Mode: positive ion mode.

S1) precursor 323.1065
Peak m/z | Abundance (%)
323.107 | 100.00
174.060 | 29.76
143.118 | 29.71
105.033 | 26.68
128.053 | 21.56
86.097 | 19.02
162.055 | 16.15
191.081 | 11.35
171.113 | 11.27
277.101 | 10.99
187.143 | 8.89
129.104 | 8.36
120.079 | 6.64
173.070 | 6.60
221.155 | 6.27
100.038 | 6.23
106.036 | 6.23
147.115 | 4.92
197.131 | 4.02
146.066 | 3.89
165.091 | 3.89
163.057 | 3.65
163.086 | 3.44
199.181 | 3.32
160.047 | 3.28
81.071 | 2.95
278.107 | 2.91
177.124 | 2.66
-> Tentative composition C15H19N2O4S+. RT 206 s.
Peak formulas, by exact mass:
m/z 81.071 C6H9+
m/z 86.097 C5H12N+
m/z 105.033 C7H5O+
m/z 128.053 C6H10NS+
m/z 143.118 C7H15N2O+
m/z 162.055 C9H8NO2+
m/z 163.086 C9H11N2O+
m/z 165.091 C10H13O2+
m/z 171.113 C8H15N2O2+
m/z 173.070 C10H9N2O+
m/z 174.060 C7H12NO2S+
m/z 191.081 C10H11N2O2+
m/z 277.101 C14H17N2O2S+ (loss of CH2O2)
m/z 323.107 C15H19N2O4S+ (precursor)

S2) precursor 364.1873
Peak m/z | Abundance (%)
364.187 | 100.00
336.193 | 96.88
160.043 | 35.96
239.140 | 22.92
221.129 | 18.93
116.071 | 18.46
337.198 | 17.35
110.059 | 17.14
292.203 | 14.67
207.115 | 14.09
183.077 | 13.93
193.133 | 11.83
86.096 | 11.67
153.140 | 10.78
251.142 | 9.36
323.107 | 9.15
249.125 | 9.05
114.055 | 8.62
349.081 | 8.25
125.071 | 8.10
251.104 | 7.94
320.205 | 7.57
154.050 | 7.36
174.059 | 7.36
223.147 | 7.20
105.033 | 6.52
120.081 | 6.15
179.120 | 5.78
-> Composition C18H26N3O5+; not identified further. This scan alone may not settle the call. RT 207 s.
Peak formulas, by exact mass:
m/z 86.096 C5H12N+
m/z 105.033 C7H5O+
m/z 110.059 C6H8NO+
m/z 114.055 C5H8NO2+
m/z 116.071 C5H10NO2+
m/z 120.081 C8H10N+
m/z 125.071 C6H9N2O+
m/z 153.140 C9H17N2+
m/z 154.050 C7H8NO3+
m/z 179.120 C10H15N2O+
m/z 183.077 C8H11N2O3+
m/z 193.133 C11H17N2O+
m/z 221.129 C12H17N2O2+
m/z 223.147 C17H19+
m/z 239.140 C12H19N2O3+
m/z 249.125 C13H17N2O3+
m/z 251.104 C12H15N2O4+
m/z 292.203 C16H26N3O2+ (loss of C2O3)
m/z 336.193 C17H26N3O4+ (loss of CO)
m/z 364.187 C18H26N3O5+ (precursor)

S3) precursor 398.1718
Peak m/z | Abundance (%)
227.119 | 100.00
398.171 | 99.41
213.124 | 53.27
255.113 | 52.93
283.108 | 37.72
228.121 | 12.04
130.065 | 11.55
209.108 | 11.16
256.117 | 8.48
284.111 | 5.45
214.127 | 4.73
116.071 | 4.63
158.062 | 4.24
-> Ion C21H24N3O5+, likely [M+H]+ of C21H23N3O5; structure open. RT 207 s.
Peak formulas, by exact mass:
m/z 116.071 C5H10NO2+
m/z 130.065 C9H8N+
m/z 158.062 C10H8NO+
m/z 209.108 C14H13N2+
m/z 213.124 C10H17N2O3+
m/z 227.119 C14H15N2O+
m/z 255.113 C15H15N2O2+
m/z 283.108 C16H15N2O3+
m/z 398.171 C21H24N3O5+ (precursor)
Possible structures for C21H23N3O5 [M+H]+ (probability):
O=C(Cc1c[nH]c2ccccc12)C(=O)N1CCCC1C(=O)N1CCCC1C(=O)O (in silico), p=0.21
not listed, p=0.79

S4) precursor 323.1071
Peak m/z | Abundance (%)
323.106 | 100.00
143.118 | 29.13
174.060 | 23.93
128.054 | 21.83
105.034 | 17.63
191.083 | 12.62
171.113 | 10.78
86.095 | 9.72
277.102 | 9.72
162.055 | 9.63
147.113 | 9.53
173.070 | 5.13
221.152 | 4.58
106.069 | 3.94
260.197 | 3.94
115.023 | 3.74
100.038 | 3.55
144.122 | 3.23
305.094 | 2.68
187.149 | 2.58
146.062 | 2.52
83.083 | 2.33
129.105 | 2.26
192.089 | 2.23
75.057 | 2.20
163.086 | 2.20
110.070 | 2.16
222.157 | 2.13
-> Ion C15H19N2O4S+, likely [M+H]+ of C15H18N2O4S; structure open. RT 208 s.
Peak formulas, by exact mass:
m/z 86.095 C5H12N+
m/z 105.034 C7H5O+
m/z 106.069 C4H12NS+
m/z 128.054 C6H10NS+
m/z 143.118 C7H15N2O+
m/z 162.055 C9H8NO2+
m/z 163.086 C9H11N2O+
m/z 171.113 C8H15N2O2+
m/z 173.070 C10H9N2O+
m/z 187.149 C14H19+
m/z 191.083 C10H11N2O2+
m/z 277.102 C14H17N2O2S+ (loss of CH2O2)
m/z 305.094 C15H17N2O3S+ (loss of H2O)
m/z 323.106 C15H19N2O4S+ (precursor)

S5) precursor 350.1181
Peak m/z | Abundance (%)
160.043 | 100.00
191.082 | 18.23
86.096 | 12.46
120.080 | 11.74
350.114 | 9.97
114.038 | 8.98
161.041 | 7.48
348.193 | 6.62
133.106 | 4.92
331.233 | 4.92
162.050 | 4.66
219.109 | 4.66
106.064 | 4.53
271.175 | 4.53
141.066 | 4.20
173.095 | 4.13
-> Tentatively Ampicillin, CC1(C)SC2C(NC(=O)C(N)c3ccccc3)C(=O)N2C1C(=O)O or a related isomer (C16H19N3O4S, [M+H]+). RT 209 s.
Peak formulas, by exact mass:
m/z 86.096 C5H12N+
m/z 106.064 C7H8N+
m/z 114.038 C5H8NS+
m/z 120.080 C8H10N+
m/z 141.066 C6H9N2O2+
m/z 160.043 C6H10NO2S+
m/z 161.041 C10H9S+
m/z 173.095 C12H13O+
m/z 191.082 C10H11N2O2+
m/z 350.114 C16H20N3O4S+ (precursor)
Possible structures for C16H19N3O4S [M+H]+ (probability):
Ampicillin, CC1(C)SC2C(NC(=O)C(N)c3ccccc3)C(=O)N2C1C(=O)O, p=0.57
not listed, p=0.43

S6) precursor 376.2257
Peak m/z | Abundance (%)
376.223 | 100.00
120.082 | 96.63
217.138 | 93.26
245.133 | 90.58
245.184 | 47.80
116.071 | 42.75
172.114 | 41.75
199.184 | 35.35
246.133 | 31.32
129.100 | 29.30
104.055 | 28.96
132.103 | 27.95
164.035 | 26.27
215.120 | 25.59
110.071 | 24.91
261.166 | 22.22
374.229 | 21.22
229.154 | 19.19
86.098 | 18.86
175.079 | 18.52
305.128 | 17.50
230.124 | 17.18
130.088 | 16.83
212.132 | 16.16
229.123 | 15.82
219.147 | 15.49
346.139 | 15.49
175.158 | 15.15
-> Ion C20H30N3O4+, likely [M+H]+ of C20H29N3O4; structure open. This scan alone may not settle the call. RT 209 s.
Peak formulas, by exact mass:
m/z 86.098 C5H12N+
m/z 110.071 C5H8N3+
m/z 116.071 C5H10NO2+
m/z 120.082 C8H10N+
m/z 132.103 C6H14NO2+
m/z 164.035 C8H6NO3+
m/z 172.114 C12H14N+
m/z 215.120 C13H15N2O+
m/z 229.123 C15H17O2+
m/z 229.154 C11H21N2O3+
m/z 245.133 C19H17+
m/z 376.223 C20H30N3O4+ (precursor)
Possible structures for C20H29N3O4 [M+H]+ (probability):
Phe-Pro-Ile, CCC(C)C(NC(=O)C1CCCN1C(=O)C(N)Cc1ccccc1)C(=O)O, p=0.28
CC(C)C(NC(=O)C1CCN(C(=O)C(N)Cc2ccccc2)CC1)C(=O)O, p=0.09
not listed, p=0.63

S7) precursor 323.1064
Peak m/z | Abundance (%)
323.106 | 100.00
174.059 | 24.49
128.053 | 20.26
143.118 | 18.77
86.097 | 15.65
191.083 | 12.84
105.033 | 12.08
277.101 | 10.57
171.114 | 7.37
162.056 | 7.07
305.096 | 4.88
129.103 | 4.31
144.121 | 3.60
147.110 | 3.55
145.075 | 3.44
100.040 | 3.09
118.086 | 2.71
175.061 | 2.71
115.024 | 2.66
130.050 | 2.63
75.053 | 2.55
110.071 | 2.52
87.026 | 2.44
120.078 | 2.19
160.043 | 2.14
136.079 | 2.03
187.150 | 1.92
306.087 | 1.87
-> Ion C15H19N2O4S+, likely [M+H]+ of C15H18N2O4S; structure open. RT 210 s.
Peak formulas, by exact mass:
m/z 86.097 C5H12N+
m/z 87.026 C4H7S+
m/z 100.040 C4H6NO2+
m/z 105.033 C7H5O+
m/z 118.086 C5H12NO2+
m/z 128.053 C6H10NS+
m/z 129.103 C6H13N2O+
m/z 130.050 C5H8NO3+
m/z 136.079 C5H14NOS+
m/z 143.118 C7H15N2O+
m/z 145.075 C9H9N2+
m/z 160.043 C6H10NO2S+
m/z 162.056 C9H8NO2+
m/z 171.114 C8H15N2O2+
m/z 174.059 C7H12NO2S+
m/z 187.150 C14H19+
m/z 191.083 C10H11N2O2+
m/z 277.101 C14H17N2O2S+ (loss of CH2O2)
m/z 305.096 C15H17N2O3S+ (loss of H2O)
m/z 323.106 C15H19N2O4S+ (precursor)

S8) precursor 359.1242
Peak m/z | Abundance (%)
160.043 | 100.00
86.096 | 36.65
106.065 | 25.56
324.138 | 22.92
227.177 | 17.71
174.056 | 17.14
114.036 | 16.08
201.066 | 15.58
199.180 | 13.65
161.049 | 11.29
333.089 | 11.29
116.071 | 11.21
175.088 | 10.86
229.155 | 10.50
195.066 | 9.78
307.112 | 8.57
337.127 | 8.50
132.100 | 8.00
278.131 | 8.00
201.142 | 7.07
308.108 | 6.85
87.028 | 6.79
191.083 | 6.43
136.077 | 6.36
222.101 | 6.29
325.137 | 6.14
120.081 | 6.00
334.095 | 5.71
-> Small ions: 136.077 C8H10NO+, 120.081 C8H10N+, 116.071 C5H10NO2+, 106.065 C7H8N+, 86.096 C5H12N+. RT 210 s.

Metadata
Source: Mus musculus
Acquired on: maXis
Run details: treatment: high-fat diet; extract: ethanol-water (9:1); strain: C57Bl/6; method: reverse phase C18, ESI positive, maXis Impact HD; health: NASH, obesity, HCC, no IgA, ABX; antibiotics: ampicillin, vancomycin, neomycin, metronidazole; time: 11 months; material: feces; genotype: Iga knockout
Data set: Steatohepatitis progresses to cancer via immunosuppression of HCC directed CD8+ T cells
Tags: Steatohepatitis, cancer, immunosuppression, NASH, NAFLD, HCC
